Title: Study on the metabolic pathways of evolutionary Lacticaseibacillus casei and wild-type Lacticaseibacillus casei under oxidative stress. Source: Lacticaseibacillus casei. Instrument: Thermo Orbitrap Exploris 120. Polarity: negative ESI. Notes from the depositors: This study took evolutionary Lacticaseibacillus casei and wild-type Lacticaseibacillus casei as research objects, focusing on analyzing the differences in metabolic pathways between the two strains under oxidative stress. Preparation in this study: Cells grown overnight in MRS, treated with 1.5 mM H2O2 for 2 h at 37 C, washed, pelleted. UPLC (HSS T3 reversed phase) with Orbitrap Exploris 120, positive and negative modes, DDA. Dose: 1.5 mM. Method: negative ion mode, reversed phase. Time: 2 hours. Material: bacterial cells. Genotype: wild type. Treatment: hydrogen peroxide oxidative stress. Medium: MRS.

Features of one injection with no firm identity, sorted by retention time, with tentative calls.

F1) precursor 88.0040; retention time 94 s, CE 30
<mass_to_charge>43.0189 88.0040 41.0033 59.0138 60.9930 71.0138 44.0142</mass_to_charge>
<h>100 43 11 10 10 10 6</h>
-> Composition C2H2NO3-; not identified further. Much of the strong signal is not assigned to this ion.

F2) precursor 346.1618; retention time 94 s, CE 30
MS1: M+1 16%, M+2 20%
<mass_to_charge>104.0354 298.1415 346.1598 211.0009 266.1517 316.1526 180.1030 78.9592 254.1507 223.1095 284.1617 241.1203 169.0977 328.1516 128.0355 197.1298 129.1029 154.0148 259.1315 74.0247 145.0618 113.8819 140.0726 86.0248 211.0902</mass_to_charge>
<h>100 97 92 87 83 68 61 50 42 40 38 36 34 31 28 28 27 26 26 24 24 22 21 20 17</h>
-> Losses from the precursor: H2O to 328.1516. Small ions: 154.0148 C6H4NO4-, 145.0618 C5H9N2O3-, 129.1029 C6H13N2O-, 128.0355 C5H6NO3-, 104.0354 C3H6NO3-, 86.0248 C3H4NO2-, 74.0247 C2H4NO2-. Commonly read as 74.0247 (glycinate), though other structures fit.

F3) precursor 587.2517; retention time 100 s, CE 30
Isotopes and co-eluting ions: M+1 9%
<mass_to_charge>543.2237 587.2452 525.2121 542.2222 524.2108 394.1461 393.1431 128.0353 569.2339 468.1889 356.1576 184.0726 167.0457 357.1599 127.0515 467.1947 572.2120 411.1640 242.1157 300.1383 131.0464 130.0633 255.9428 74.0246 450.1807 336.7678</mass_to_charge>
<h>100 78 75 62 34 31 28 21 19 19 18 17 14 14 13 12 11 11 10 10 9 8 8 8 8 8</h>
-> Small ions: 128.0353 C5H6NO3-, 127.0515 C5H7N2O2-, 74.0246 C2H4NO2-.
